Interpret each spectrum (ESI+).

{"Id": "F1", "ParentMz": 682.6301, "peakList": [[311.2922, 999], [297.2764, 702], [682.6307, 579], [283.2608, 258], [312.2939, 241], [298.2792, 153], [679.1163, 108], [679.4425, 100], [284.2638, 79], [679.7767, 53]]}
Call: Tentative composition C42H84NO5+. This scan alone may not settle the call. RT = 9.1 min

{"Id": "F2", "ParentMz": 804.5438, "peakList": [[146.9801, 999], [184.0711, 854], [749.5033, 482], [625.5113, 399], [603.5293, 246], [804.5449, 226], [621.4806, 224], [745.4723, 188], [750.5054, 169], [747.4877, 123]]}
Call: Tentative composition C44H80NNaO8P+. RT = 9.5 min

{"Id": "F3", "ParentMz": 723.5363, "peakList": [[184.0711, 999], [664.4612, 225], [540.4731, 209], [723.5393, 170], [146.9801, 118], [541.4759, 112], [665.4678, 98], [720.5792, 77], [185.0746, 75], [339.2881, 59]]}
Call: The ion is C39H77N2NaO6P+. This scan alone may not settle the call. RT = 9.3 min

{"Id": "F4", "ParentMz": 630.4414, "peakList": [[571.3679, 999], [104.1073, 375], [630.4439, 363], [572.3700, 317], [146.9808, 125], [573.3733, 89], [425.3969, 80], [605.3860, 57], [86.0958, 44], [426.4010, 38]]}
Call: The ion is C32H66NNaO7P+. RT = 9.3 min

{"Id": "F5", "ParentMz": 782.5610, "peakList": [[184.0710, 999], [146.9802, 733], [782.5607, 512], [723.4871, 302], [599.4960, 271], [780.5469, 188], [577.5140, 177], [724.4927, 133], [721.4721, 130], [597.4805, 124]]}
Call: Losses from the precursor: C3H9N to 723.4871. RT = 9.4 min

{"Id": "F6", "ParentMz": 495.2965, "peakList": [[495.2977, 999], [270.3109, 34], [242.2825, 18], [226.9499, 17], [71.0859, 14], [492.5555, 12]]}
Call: Tentative composition C29H45NaO3P+. Another ion of the same compound would help confirm this. RT = 9.2 min

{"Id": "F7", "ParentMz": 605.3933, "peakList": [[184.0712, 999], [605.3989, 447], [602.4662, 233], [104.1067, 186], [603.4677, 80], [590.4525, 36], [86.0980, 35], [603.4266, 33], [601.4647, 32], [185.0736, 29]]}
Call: Tentative composition C30H58N2O8P+. This scan alone may not settle the call. RT = 9.3 min

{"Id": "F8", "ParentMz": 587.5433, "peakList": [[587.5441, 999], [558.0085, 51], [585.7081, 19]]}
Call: Likely inorganic or metal-containing ion. This scan alone may not settle the call. RT = 9.4 min

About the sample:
Species: Mus musculus
Instrument: impact
Preparation in this study: Tissue extracts analysed by C18 reversed-phase UHPLC on a Bruker maXis Impact, positive polarity LC-MS/MS.
Material: vagina
Method: C18 RP-UHPLC positive maXis Impact
MassIVE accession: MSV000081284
